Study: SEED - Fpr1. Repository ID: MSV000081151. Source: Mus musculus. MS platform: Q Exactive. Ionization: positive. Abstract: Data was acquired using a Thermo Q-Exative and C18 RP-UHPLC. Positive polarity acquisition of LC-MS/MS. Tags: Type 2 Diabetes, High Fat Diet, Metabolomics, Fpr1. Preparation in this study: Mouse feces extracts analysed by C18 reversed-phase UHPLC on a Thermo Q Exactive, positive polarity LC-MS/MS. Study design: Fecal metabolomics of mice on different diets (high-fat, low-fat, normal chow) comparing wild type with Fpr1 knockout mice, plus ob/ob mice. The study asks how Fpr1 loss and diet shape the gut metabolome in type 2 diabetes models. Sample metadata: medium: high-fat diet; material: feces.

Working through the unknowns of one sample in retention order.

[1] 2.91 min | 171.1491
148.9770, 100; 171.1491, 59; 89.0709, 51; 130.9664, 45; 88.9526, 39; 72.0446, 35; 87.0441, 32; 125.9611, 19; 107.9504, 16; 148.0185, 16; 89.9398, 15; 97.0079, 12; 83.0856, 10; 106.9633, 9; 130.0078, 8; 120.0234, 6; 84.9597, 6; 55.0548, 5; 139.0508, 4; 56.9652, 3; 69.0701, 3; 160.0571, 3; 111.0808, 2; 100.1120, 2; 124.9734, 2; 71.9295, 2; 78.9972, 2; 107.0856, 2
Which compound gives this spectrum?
C9H19N2O+; most likely C9H18N2O as [M+H]+. No structure assigned. Some main peaks are unassigned, so the spectrum may be mixed.

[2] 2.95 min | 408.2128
86.0965, 100 (C5H12N+); 215.1392, 39 (C10H19N2O3+); 243.1337, 27 (C11H19N2O4+); 166.0862, 15 (C9H12NO2+); 277.1180, 15 (C14H17N2O4+); 120.0808, 13 (C8H10N+); 102.0549, 9 (C4H8NO2+); 231.1128, 9 (C13H15N2O2+); 84.0446, 4 (C4H6NO+); 70.0653, 4; 87.0998, 3; 69.0701, 2; 216.1421, 2; 72.0810, 2
What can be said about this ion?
[M+H]+ of C20H29N3O6; a weak lead is Ile-Glu-Phe, CCC(C)C(N)C(=O)NC(CCC(=O)O)C(=O)NC(Cc1ccccc1)C(=O)O or something close to it. Confidence 0.53.
Structure candidates for C20H29N3O6 [M+H]+, most likely first: Ile-Glu-Phe, CCC(C)C(N)C(=O)NC(CCC(=O)O)C(=O)NC(Cc1ccccc1)C(=O)O: 0.34; Leu-Glu-Phe, CC(C)CC(N)C(=O)NC(CCC(=O)O)C(=O)NC(Cc1ccccc1)C(=O)O: 0.09; Glu-Ile-Phe, CCC(C)C(NC(=O)C(N)CCC(=O)O)C(=O)NC(Cc1ccccc1)C(=O)O: 0.04; not listed: 0.53

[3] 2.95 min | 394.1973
86.0965, 100 (C5H12N+); 166.0863, 32 (C9H12NO2+); 120.0807, 28 (C8H10N+); 229.1180, 26 (C10H17N2O4+); 201.1234, 24 (C9H17N2O3+); 183.1128, 19 (C9H15N2O2+); 281.1127, 15 (C13H17N2O5+); 157.1338, 7 (C8H17N2O+); 235.1083, 6 (C12H15N2O3+); 70.0655, 5 (C4H8N+); 72.0812, 4; 164.0706, 3; 246.0754, 3; 175.0865, 3; 263.1022, 3; 136.0754, 2; 88.0390, 2
Which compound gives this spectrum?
C19H28N3O6+; most likely C19H27N3O6 as [M+H]+. No structure assigned. Confidence 1.00.
Structure candidates for C19H27N3O6 [M+H]+, most likely first: Ile-Asp-Phe, CCC(C)C(N)C(=O)NC(CC(=O)O)C(=O)NC(Cc1ccccc1)C(=O)O: 0.30; Leu-Asp-Phe, CC(C)CC(N)C(=O)NC(CC(=O)O)C(=O)NC(Cc1ccccc1)C(=O)O: 0.12; not listed: 0.58

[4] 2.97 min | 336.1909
143.1178, 100 (C7H15N2O+); 120.0807, 81 (C8H10N+); 86.0964, 49 (C5H12N+); 166.0864, 21 (C9H12NO2+); 171.1128, 15 (C8H15N2O2+); 70.0654, 13 (C4H8N+); 75.0555, 11 (C2H7N2O+); 168.1022, 10 (C9H14NO2+); 132.1016, 9 (C6H14NO2+); 164.0704, 8 (C9H10NO2+); 124.0756, 7 (C7H10NO+); 72.0810, 7 (C4H10N+); 177.1022, 7 (C10H13N2O+); 189.1233, 7 (C8H17N2O3+); 194.0813, 7 (C10H12NO3+); 196.0972, 5 (C10H14NO3+); 247.1333, 5 (C15H19O3+ (loss of C2H7N3O)); 182.0810, 5 (C9H12NO3+); 214.1074, 5 (C10H16NO4+); 205.0971, 3; 144.1214, 3; 121.0842, 2; 87.0999, 2; 265.1406, 2
Annotation?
[M+H]+ of C17H25N3O4; a weak lead is Gly-Leu-Phe, CC(C)CC(NC(=O)CN)C(=O)NC(Cc1ccccc1)C(=O)O or something close to it. Confidence 0.51.
Structure candidates for C17H25N3O4 [M+H]+, most likely first: Gly-Leu-Phe, CC(C)CC(NC(=O)CN)C(=O)NC(Cc1ccccc1)C(=O)O: 0.29; Gly-Phe-Leu, CC(C)CC(NC(=O)C(Cc1ccccc1)NC(=O)CN)C(=O)O: 0.05; Gly-Phe-Ile, CCC(C)C(NC(=O)C(Cc1ccccc1)NC(=O)CN)C(=O)O: 0.05; Gly-Ile-Phe, CCC(C)C(NC(=O)CN)C(=O)NC(Cc1ccccc1)C(=O)O: 0.05; not listed: 0.56

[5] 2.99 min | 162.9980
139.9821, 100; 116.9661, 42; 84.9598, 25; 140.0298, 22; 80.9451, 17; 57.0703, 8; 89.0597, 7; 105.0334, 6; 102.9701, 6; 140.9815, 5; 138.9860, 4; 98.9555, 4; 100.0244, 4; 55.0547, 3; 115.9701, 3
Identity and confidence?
Likely inorganic or metal-containing ion. Confidence 0.80.

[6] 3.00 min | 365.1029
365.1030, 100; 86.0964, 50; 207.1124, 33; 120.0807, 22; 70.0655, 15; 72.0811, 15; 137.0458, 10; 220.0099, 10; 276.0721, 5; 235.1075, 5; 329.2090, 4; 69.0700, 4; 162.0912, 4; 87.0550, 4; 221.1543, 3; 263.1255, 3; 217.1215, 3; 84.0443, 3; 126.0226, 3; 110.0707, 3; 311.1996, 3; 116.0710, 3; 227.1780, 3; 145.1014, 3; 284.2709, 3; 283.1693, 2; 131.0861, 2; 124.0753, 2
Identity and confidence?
Ranked ion formulas (unconfirmed): C14H17N6O4S+ (score 0.08, explains 87%). Small ions: 145.1014 C11H13+, 137.0458 C5H5N4O+, 120.0807 C8H10N+, 116.0710 C5H10NO2+, 110.0707 C5H8N3+, 87.0550 C3H7N2O+, 86.0964 C5H12N+, 84.0443 C4H6NO+, 72.0811 C4H10N+, 70.0655 C4H8N+, 69.0700 C5H9+. Possible markers: 120.0807 (phenylalanine immonium), 86.0964 (leucine or isoleucine immonium), 70.0655 (proline immonium).

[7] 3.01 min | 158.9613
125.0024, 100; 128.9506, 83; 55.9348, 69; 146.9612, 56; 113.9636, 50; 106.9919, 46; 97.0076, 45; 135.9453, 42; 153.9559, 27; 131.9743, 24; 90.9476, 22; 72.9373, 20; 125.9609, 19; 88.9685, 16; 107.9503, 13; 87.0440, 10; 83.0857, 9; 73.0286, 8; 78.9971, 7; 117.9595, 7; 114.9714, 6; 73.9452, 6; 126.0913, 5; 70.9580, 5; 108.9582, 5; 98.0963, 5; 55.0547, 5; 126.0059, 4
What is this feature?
Likely inorganic or metal-containing ion. Confidence 0.80.

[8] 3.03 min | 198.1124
124.0757, 100 (C7H10NO+ (loss of C3H6O2)); 198.1124, 55 (precursor); 125.0025, 47; 106.9919, 25; 158.0028, 24; 138.0911, 17 (C8H12NO+ (loss of C2H4O2)); 110.0598, 14 (C6H8NO+ (loss of C4H8O2)); 166.0864, 14 (C9H12NO2+ (loss of CH4O)); 174.9855, 14; 176.0131, 11; 74.0966, 11 (C4H12N+); 126.9553, 9; 97.0074, 6; 180.1023, 3; 100.0753, 3; 125.0790, 3; 95.0854, 2; 86.9728, 2; 93.0697, 2; 170.1168, 2
Identity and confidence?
Tentative composition C10H16NO3+. Confidence 0.63.

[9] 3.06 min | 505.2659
229.1546, 100 (C11H21N2O3+); 70.0654, 91 (C4H8N+); 120.0807, 26 (C8H10N+); 86.0965, 19 (C5H12N+); 279.1333, 12 (C14H19N2O4+); 249.1233, 10 (C13H17N2O3+); 230.1578, 7; 102.0548, 4; 72.0810, 4; 277.1175, 3; 132.1017, 3; 307.1289, 2
What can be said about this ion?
C25H37N4O7+; most likely C25H36N4O7 as [M+H]+. No structure assigned. Confidence 0.80.

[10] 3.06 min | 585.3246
70.0654, 100 (C4H8N+); 357.2129, 92; 155.0814, 73 (C7H11N2O2+); 226.1187, 50 (C10H16N3O3+); 86.0964, 32 (C5H12N+); 120.0807, 25 (C8H10N+); 72.0809, 13 (C4H10N+); 127.0865, 13 (C6H11N2O+); 201.1230, 12 (C9H17N2O3+); 132.1017, 12 (C6H14NO2+); 358.2153, 10; 136.0756, 10 (C8H10NO+); 454.2307, 5; 229.1189, 4; 311.2039, 4; 129.0659, 4; 203.1393, 4; 213.1231, 3; 213.0888, 3; 260.1585, 3; 244.1284, 3; 110.0705, 3; 147.0772, 3; 198.1226, 3; 341.1479, 3; 181.0973, 3; 97.9049, 3; 60.9542, 2
What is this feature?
C26H45N6O9+; most likely C26H44N6O9 as [M+H]+. No structure assigned. Class: Polypeptides. Confidence 0.89.

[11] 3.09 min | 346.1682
221.1534, 100 (C14H21O2+); 126.0219, 86 (C2H8NO3S+); 86.0965, 68 (C5H12N+); 85.0285, 66 (C4H5O2+); 346.1678, 61 (precursor); 70.0654, 42 (C4H8N+); 177.1274, 39 (C12H17O+); 241.1431, 33 (C13H21O4+); 67.0546, 28 (C5H7+); 193.1588, 27 (C13H21O+); 109.1013, 25 (C8H13+); 58.0656, 15 (C3H8N+); 99.0804, 14 (C6H11O+); 93.0699, 14 (C7H9+); 105.0698, 14 (C8H9+); 84.0809, 13 (C5H10N+); 161.1326, 13 (C12H17+); 81.0701, 13 (C6H9+); 123.0804, 12 (C8H11O+); 139.1115, 12 (C9H15O+); 121.1012, 12 (C9H13+); 120.0809, 12 (C8H10N+); 285.1112, 12; 133.1012, 11 (C10H13+); 95.0856, 11 (C7H11+); 222.1568, 11; 137.0592, 11 (C8H9O2+); 119.0861, 11 (C9H11+)
What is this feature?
Tentative composition C16H28NO5S+. Another ion of the same compound would help confirm this. Confidence 0.81.

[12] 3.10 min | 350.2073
123.1167, 100 (C9H15+); 86.0964, 81 (C5H12N+); 157.1336, 61 (C8H17N2O+); 120.0807, 53 (C8H10N+); 70.0653, 27 (C4H8N+); 281.2218, 27; 225.1477, 24 (C13H21O3+); 81.0700, 21 (C6H9+); 185.1287, 20 (C9H17N2O2+); 72.0811, 20 (C4H10N+); 196.0969, 17 (C10H14NO3+); 166.0864, 17 (C9H12NO2+); 151.1123, 15 (C10H15O+); 238.1801, 15 (C14H24NO2+); 187.1329, 14 (C10H19O3+); 126.0224, 14; 191.1178, 11 (C11H15N2O+); 138.0917, 7 (C8H12NO+); 214.1066, 7 (C10H16NO4+); 84.0809, 6 (C5H10N+); 132.1021, 6 (C6H14NO2+); 124.1204, 5; 203.1393, 5 (C9H19N2O3+); 127.1231, 4 (C7H15N2+); 262.1797, 4 (C16H24NO2+ (loss of C2H4N2O2)); 124.0758, 4 (C7H10NO+); 109.1018, 4 (C8H13+); 90.9768, 4
Identity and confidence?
[M+H]+ of C18H27N3O4; a weak lead is Ala-Leu-Phe, CC(C)CC(NC(=O)C(C)N)C(=O)NC(Cc1ccccc1)C(=O)O or something close to it. Class: Polypeptides. Confidence 0.52.
Structure candidates for C18H27N3O4 [M+H]+, most likely first: Ala-Leu-Phe, CC(C)CC(NC(=O)C(C)N)C(=O)NC(Cc1ccccc1)C(=O)O: 0.05; Ala-Phe-Leu, CC(C)CC(NC(=O)C(Cc1ccccc1)NC(=O)C(C)N)C(=O)O: 0.04; Leu-Ala-Phe, CC(C)CC(N)C(=O)NC(C)C(=O)NC(Cc1ccccc1)C(=O)O: 0.03; not listed: 0.88

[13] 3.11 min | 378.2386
86.0965, 100 (C5H12N+); 120.0807, 83 (C8H10N+); 72.0810, 70 (C4H10N+); 185.1649, 69 (C10H21N2O+); 70.0653, 34 (C4H8N+); 219.1491, 34 (C13H19N2O+); 213.1597, 22 (C11H21N2O2+); 110.0712, 14 (C5H8N3+); 247.1445, 13 (C14H19N2O2+); 279.1702, 12 (C15H23N2O3+ (loss of C5H9NO)); 166.0864, 8 (C9H12NO2+); 186.1685, 5; 121.0841, 5; 87.0998, 4; 84.0444, 4 (C4H6NO+); 265.1545, 4; 69.0703, 4; 360.1455, 2; 220.1527, 2
What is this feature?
[M+H]+ of C20H31N3O4; a weak lead is Val-Ile-Phe, CCC(C)C(NC(=O)C(N)C(C)C)C(=O)NC(Cc1ccccc1)C(=O)O or something close to it. Class: Polypeptides. Confidence 0.52.
Structure candidates for C20H31N3O4 [M+H]+, most likely first: Val-Leu-Phe, CC(C)CC(NC(=O)C(N)C(C)C)C(=O)NC(Cc1ccccc1)C(=O)O: 0.19; Val-Ile-Phe, CCC(C)C(NC(=O)C(N)C(C)C)C(=O)NC(Cc1ccccc1)C(=O)O: 0.08; not listed: 0.73

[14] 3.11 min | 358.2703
86.0965, 100 (C5H12N+); 199.1803, 40 (C11H23N2O+); 227.1754, 14 (C12H23N2O2+); 341.1469, 7; 147.0801, 7 (C10H11O+); 70.0654, 6 (C4H8N+); 205.1583, 4; 245.1860, 4 (C12H25N2O3+); 233.1529, 4; 120.0808, 3; 69.0699, 3; 131.0858, 3; 72.0810, 2
Which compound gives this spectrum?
C18H36N3O4+; most likely C18H35N3O4 as [M+H]+. No structure assigned. Confidence 0.97.
Structure candidates for C18H35N3O4 [M+H]+, most likely first: Leu-leu-leu, CC(C)CC(N)C(=O)NC(CC(C)C)C(=O)NC(CC(C)C)C(=O)O: 0.15; Ile-Ile-Ile, CCC(C)C(N)C(=O)NC(C(=O)NC(C(=O)O)C(C)CC)C(C)CC: 0.04; not listed: 0.81

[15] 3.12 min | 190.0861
190.0861, 100 (precursor); 121.0647, 52 (C8H9O+ (loss of C3H3NO)); 162.0913, 51 (C10H12NO+ (loss of CO)); 167.9769, 40; 162.0549, 33 (C9H8NO2+ (loss of C2H4)); 139.9820, 23; 147.0681, 15 (C9H9NO+•); 116.9659, 14; 134.0963, 9 (C9H12N+ (loss of C2O2)); 91.0542, 8 (C7H7+ (loss of C4H5NO2)); 121.9659, 6; 105.9628, 5; 115.9700, 3; 175.0633, 3; 166.9869, 2; 149.9526, 2; 148.9769, 2; 163.0940, 2; 145.0646, 2; 88.9527, 2; 130.0858, 2; 95.0489, 2; 131.0334, 1; 75.9509, 1
Which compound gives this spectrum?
Tentative composition C11H12NO2+. This scan alone may not settle the call. Confidence 0.69.

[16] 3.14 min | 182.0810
164.0705, 100 (C9H10NO2+ (loss of H2O)); 136.0757, 89 (C8H10NO+ (loss of CH2O2)); 113.9636, 85; 131.9742, 35; 159.9691, 19; 141.9585, 16; 72.9373, 9; 165.0739, 6; 90.9477, 5; 139.9819, 4; 140.0690, 4; 137.0791, 4; 69.0337, 3; 56.9426, 3; 116.9658, 3; 111.9684, 3
Best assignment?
Tentative composition C9H12NO3+. Confidence 0.68.
Structure candidates for C9H11NO3 [M+H]+, most likely first: Tyrosine, NC(Cc1ccc(O)cc1)C(=O)O: 0.12; not listed: 0.88

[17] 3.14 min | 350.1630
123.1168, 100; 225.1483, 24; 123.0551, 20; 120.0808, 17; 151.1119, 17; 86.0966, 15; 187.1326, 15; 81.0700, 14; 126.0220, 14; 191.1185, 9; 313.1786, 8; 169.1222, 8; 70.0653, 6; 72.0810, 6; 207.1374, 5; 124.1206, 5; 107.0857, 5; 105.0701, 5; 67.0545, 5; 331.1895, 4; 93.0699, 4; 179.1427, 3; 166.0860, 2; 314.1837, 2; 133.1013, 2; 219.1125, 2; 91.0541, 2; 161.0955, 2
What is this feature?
Ranked ion formulas (unconfirmed): C15H28NO6S+ (score 0.26, explains 79%). Small ions: 169.1222 C10H17O2+, 151.1119 C10H15O+, 123.1168 C9H15+, 123.0551 C6H7N2O+, 120.0808 C8H10N+, 86.0966 C5H12N+, 81.0700 C6H9+, 72.0810 C4H10N+, 70.0653 C4H8N+. Possible markers: 120.0808 (phenylalanine immonium), 86.0966 (leucine or isoleucine immonium).

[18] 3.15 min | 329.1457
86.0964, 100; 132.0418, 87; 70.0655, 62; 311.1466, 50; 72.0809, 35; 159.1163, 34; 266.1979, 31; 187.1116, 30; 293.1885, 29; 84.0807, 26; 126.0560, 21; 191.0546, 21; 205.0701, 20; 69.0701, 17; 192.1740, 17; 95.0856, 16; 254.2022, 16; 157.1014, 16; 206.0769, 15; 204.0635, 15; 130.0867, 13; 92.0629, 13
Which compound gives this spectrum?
Small ions: 159.1163 C12H15+, 157.1014 C12H13+, 130.0867 C6H12NO2+, 95.0856 C7H11+, 86.0964 C5H12N+, 84.0807 C5H10N+, 72.0809 C4H10N+, 70.0655 C4H8N+, 69.0701 C5H9+. Possible markers: 86.0964 (leucine or isoleucine immonium), 84.0807 (lysine or pipecolate immonium), 70.0655 (proline immonium).

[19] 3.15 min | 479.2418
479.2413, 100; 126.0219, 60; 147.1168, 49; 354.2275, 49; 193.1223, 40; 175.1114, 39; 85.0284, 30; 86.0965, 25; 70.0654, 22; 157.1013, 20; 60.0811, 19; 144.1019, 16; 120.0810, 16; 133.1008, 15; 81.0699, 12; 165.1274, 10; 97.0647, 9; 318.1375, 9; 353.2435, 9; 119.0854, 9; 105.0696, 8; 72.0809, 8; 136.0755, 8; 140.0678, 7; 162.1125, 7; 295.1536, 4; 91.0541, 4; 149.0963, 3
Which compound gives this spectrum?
Ranked ion formulas (unconfirmed): C21H39N2O8S+ (score 0.79, explains 100%). Assuming C21H39N2O8S+: main product ions: 354.2275 C19H32NO5+, 353.2435 C19H33N2O4+, 318.1375 C14H24NO5S+, 295.1536 C16H23O5+, 193.1223 C12H17O2+, 175.1114 C12H15O+, 165.1274 C11H17O+, 162.1125 C7H16NO3+, 157.1013 C12H13+, 149.0963 C10H13O+, 147.1168 C11H15+, 144.1019 C7H14NO2+, 136.0755 C8H10NO+, 133.1008 C10H13+, 126.0219 C2H8NO3S+, 120.0810 C8H10N+, 119.0854 C9H11+, 105.0696 C8H9+, 97.0647 C6H9O+, 91.0541 C7H7+, 86.0965 C5H12N+, 85.0284 C4H5O2+, 81.0699 C6H9+, 72.0809 C4H10N+, 70.0654 C4H8N+, 60.0811 C3H10N+.
